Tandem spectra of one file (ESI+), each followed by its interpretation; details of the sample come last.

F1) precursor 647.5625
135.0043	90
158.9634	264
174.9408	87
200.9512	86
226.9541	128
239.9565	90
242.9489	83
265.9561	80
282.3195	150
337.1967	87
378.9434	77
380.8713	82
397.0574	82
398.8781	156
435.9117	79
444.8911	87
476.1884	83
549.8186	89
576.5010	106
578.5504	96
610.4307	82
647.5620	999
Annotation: Reads as inorganic or metal-containing ion. Retention time: 10.5 min.

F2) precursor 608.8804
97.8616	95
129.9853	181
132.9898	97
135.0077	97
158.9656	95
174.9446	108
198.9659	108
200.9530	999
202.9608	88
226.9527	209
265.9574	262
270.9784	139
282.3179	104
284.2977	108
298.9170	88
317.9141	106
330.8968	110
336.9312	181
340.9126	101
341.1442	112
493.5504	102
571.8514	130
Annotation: Reads as inorganic or metal-containing ion. Retention time: 10.5 min.

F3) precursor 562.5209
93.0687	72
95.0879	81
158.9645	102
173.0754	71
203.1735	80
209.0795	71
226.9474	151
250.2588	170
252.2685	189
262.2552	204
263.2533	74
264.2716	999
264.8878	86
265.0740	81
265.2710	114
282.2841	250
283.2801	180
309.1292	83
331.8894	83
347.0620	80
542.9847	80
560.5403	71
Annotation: Best ion formula, uncertain: C36H68NO3+. Some main peaks are unassigned, so the spectrum may be mixed. Retention time: 10.4 min.

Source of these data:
Organism: Homo sapiens
MS platform: maXis
Preparation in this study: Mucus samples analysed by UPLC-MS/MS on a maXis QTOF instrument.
Material: sinus mucus
Title: CF sinusitis samples
Repository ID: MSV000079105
